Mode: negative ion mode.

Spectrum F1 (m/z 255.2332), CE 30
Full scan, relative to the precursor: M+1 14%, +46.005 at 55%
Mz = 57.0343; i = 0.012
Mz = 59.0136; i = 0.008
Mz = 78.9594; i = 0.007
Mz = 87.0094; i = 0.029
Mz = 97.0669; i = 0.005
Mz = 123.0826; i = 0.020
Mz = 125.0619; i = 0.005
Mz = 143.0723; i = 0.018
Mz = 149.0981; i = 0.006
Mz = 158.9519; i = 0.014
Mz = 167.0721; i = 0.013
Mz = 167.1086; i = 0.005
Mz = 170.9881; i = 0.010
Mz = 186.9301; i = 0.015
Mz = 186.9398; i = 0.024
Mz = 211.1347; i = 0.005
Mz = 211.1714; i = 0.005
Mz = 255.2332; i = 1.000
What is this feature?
C16H31O2-; most likely C16H32O2 as [M-H]-. No structure assigned. RT = 10.5 min

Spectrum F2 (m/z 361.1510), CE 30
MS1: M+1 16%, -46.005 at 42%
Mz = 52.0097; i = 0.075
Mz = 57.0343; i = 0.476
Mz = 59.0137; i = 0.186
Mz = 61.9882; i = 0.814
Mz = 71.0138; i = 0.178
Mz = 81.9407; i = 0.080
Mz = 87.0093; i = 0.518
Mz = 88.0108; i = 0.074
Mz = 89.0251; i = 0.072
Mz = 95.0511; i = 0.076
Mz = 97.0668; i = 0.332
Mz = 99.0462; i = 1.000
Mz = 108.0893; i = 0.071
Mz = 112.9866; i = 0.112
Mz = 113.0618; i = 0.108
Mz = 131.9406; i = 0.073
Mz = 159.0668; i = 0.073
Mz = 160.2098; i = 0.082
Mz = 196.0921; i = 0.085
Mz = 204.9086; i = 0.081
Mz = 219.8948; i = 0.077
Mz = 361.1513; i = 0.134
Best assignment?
Small ions: 89.0251 C3H5O3-, 87.0093 C3H3O3-, 71.0138 C3H3O2-, 59.0137 C2H3O2-, 57.0343 C3H5O-. RT = 10.5 min

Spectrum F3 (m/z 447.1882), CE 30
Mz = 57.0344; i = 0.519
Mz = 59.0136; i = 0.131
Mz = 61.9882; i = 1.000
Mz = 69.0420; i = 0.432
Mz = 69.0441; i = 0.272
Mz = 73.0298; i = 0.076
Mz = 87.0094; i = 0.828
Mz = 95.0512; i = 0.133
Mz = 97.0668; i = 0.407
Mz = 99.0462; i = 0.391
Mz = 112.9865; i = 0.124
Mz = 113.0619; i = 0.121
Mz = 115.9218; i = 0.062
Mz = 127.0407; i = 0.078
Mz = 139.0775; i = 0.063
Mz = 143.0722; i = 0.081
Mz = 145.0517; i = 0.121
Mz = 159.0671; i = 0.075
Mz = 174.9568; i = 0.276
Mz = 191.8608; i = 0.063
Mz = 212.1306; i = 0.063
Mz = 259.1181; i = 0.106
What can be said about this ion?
Small ions: 143.0722 C7H11O3-, 127.0407 C6H7O3-, 87.0094 C3H3O3-, 73.0298 C3H5O2-, 59.0136 C2H3O2-, 57.0344 C3H5O-. The spectrum may be mixed. RT = 10.6 min

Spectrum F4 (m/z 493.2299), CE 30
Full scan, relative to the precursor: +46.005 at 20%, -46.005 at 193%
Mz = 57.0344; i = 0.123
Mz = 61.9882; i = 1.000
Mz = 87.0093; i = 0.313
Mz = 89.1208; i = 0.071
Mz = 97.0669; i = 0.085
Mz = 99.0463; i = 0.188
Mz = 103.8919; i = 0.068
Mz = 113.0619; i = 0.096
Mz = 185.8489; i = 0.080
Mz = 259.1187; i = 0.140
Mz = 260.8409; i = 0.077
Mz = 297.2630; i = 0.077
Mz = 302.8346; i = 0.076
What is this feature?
Best ion formula, uncertain: C22H37O12-. Another ion of the same compound would help confirm this. Some main peaks are unassigned, so the spectrum may be mixed. RT = 10.6 min

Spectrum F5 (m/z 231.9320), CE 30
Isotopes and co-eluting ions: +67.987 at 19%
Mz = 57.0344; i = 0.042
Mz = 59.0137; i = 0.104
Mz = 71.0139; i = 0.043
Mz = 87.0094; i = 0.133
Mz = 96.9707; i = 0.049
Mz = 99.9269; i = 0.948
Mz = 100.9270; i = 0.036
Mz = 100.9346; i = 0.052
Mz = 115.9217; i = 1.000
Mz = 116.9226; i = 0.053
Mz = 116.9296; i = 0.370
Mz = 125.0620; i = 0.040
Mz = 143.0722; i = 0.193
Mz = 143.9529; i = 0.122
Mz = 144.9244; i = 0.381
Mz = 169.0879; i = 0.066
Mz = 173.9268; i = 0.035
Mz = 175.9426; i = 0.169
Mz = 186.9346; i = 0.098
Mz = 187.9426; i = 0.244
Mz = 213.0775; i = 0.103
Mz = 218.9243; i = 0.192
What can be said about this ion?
Likely inorganic or metal-containing ion. Confidence 0.80. RT = 10.6 min

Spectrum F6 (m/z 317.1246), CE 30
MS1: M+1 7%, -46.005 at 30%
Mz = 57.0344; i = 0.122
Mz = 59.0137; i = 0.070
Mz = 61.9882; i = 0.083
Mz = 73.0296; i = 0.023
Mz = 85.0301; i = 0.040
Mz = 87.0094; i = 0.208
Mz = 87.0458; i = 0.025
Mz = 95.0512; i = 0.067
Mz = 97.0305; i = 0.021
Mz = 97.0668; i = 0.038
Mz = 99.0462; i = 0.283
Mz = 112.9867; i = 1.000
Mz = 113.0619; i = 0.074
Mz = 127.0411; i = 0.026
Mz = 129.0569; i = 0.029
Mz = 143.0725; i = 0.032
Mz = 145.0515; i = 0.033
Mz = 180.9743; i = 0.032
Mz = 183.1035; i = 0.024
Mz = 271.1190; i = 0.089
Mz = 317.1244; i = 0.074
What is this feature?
Best ion formula, uncertain: C14H21O8-. The call may need more than this one scan. RT = 10.6 min

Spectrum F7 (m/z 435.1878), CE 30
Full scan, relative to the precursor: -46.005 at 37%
Mz = 57.0344; i = 0.354; ann = C3H5O-
Mz = 59.0136; i = 0.087; ann = C2H3O2-
Mz = 59.9318; i = 0.038
Mz = 59.9333; i = 0.039
Mz = 61.9882; i = 1.000
Mz = 64.9343; i = 0.039
Mz = 87.0093; i = 0.501; ann = C3H3O3-
Mz = 95.0512; i = 0.081; ann = C6H7O-
Mz = 97.0669; i = 0.190; ann = C6H9O-
Mz = 99.0461; i = 0.313; ann = C5H7O2-
Mz = 112.9866; i = 0.063
Mz = 113.0619; i = 0.070; ann = C6H9O2-
Mz = 145.0515; i = 0.052; ann = C6H9O4-
Mz = 160.0264; i = 0.041
Mz = 179.0391; i = 0.074
Mz = 195.9740; i = 0.040
Mz = 231.9317; i = 0.071
Mz = 259.1188; i = 0.042; ann = C12H19O6-
Mz = 304.9769; i = 0.048
Mz = 318.7498; i = 0.042
Mz = 403.1248; i = 0.156
Mz = 432.4381; i = 0.039
Annotation?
Best ion formula, uncertain: C19H31O11-. Another ion of the same compound would help confirm this. Confidence 0.82. RT = 10.6 min

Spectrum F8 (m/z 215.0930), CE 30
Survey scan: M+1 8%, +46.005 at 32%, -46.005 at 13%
Mz = 57.0344; i = 0.106; ann = C3H5O-
Mz = 59.0137; i = 0.419; ann = C2H3O2-
Mz = 71.0139; i = 0.068; ann = C3H3O2-
Mz = 73.0296; i = 0.083; ann = C3H5O2-
Mz = 83.0506; i = 0.077; ann = C5H7O-
Mz = 85.0301; i = 0.069; ann = C4H5O2-
Mz = 87.0094; i = 0.244; ann = C3H3O3-
Mz = 109.0669; i = 0.103; ann = C7H9O-
Mz = 111.0462; i = 0.131
Mz = 111.0825; i = 0.090; ann = C7H11O-
Mz = 113.0255; i = 0.066; ann = C5H5O3-
Mz = 113.0618; i = 0.066; ann = C6H9O2-
Mz = 125.0982; i = 0.239; ann = C8H13O-
Mz = 127.0411; i = 0.141; ann = C6H7O3-
Mz = 127.0775; i = 0.104; ann = C7H11O2-
Mz = 153.0567; i = 0.084; ann = C8H9O3-
Mz = 153.0930; i = 0.185; ann = C9H13O2-
Mz = 153.1294; i = 0.112
Mz = 171.0672; i = 0.065; ann = C8H11O4-
Mz = 171.1036; i = 0.868; ann = C9H15O3-
Mz = 197.1191; i = 0.115
Mz = 215.0929; i = 1.000; ann = precursor
What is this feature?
Best ion formula, uncertain: C10H15O5-. Confidence 0.84. RT = 10.6 min

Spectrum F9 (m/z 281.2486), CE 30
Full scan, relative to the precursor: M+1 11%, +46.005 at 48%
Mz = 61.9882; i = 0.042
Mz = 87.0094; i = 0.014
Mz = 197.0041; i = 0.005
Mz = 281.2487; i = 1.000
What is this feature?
Composition C18H33O2-; not identified further. RT = 10.6 min

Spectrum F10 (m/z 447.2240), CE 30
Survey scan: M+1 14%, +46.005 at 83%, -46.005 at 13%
Mz = 57.0344; i = 0.512; ann = C3H5O-
Mz = 59.0136; i = 0.233; ann = C2H3O2-
Mz = 61.9882; i = 0.881
Mz = 71.0140; i = 0.095; ann = C3H3O2-
Mz = 87.0094; i = 1.000; ann = C3H3O3-
Mz = 95.0511; i = 0.208; ann = C6H7O-
Mz = 97.0668; i = 0.321; ann = C6H9O-
Mz = 99.0464; i = 0.411
Mz = 113.0620; i = 0.272
Mz = 127.0414; i = 0.097
Mz = 129.0567; i = 0.074; ann = C6H9O3-
Mz = 143.0724; i = 0.096; ann = C7H11O3-
Mz = 145.0517; i = 0.204; ann = C6H9O4-
Mz = 159.0669; i = 0.076; ann = C7H11O4-
Mz = 174.9569; i = 0.214
Mz = 179.1083; i = 0.085; ann = C11H15O2-
Mz = 185.0829; i = 0.079; ann = C9H13O4-
Mz = 259.1179; i = 0.072; ann = C12H19O6-
Mz = 317.1608; i = 0.070; ann = C15H25O7-
Mz = 365.2156; i = 0.055
Mz = 431.3094; i = 0.055
Mz = 447.2253; i = 0.125; ann = precursor
What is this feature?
Best ion formula, uncertain: C21H35O10-. This scan alone may not settle the call. Confidence 0.79. RT = 10.6 min

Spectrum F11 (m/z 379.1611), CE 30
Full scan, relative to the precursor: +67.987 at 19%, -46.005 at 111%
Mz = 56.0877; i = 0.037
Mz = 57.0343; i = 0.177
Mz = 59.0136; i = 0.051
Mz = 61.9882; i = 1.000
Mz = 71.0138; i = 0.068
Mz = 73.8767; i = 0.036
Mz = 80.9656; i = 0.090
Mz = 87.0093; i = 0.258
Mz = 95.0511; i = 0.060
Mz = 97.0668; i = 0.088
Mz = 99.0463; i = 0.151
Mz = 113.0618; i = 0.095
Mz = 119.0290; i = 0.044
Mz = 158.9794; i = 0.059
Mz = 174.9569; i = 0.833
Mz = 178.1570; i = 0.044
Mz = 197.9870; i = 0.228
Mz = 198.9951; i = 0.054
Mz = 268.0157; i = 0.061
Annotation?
Small ions: 95.0511 C6H7O-, 87.0093 C3H3O3-, 71.0138 C3H3O2-, 59.0136 C2H3O2-, 57.0343 C3H5O-. RT = 10.7 min

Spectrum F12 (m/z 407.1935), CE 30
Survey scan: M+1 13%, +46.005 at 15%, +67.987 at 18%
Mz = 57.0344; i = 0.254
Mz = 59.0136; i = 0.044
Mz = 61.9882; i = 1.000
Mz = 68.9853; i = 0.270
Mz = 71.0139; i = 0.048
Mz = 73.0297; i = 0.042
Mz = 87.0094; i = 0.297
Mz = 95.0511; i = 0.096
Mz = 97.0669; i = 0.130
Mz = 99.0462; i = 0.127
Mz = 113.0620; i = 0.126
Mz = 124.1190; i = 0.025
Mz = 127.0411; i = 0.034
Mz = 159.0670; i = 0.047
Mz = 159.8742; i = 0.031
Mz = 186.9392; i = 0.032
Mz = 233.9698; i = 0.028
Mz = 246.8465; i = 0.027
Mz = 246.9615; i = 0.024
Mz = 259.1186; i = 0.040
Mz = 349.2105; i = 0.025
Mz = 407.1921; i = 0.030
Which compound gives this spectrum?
Candidate ion formulas, none certain: C19H27N4O6- 0.11. Small ions: 87.0094 C3H3O3-, 57.0344 C3H5O-. RT = 10.7 min

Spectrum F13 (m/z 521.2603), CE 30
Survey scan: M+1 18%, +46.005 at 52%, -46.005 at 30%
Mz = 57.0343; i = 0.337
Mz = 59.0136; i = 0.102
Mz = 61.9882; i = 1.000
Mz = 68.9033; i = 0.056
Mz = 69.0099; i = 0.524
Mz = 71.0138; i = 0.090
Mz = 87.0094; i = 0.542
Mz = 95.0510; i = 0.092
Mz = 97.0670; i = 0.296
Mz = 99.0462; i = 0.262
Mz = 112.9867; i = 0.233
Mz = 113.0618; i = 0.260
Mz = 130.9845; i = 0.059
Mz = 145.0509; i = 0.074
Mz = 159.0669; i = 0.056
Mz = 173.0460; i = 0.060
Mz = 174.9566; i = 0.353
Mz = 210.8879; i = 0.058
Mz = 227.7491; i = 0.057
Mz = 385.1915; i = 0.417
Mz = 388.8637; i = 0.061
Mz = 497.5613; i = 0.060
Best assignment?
Best ion formula, uncertain: C24H41O12-. The call may need more than this one scan. Some main peaks are unassigned, so the spectrum may be mixed. RT = 10.7 min

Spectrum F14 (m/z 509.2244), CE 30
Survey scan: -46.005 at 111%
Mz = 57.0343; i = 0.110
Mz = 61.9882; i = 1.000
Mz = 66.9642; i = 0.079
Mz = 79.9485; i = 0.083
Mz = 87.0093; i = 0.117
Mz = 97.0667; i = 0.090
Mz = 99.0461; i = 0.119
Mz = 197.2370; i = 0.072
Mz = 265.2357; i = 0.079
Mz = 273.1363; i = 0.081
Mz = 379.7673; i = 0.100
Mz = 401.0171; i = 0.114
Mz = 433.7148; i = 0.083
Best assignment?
Small ions: 87.0093 C3H3O3-, 57.0343 C3H5O-. RT = 10.7 min

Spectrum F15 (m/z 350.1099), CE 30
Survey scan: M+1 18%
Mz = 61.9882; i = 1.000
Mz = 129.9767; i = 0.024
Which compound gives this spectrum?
Candidate ion formulas, none certain: C13H20NO10- 0.78; C14H24NO5S2- 0.11. RT = 10.7 min

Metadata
Sample origin: Homo sapiens
Instrument: Thermo Q Exactive Orbitrap
Strain: MiaPaCa-2
Material: pancreatic cancer cells
Extract: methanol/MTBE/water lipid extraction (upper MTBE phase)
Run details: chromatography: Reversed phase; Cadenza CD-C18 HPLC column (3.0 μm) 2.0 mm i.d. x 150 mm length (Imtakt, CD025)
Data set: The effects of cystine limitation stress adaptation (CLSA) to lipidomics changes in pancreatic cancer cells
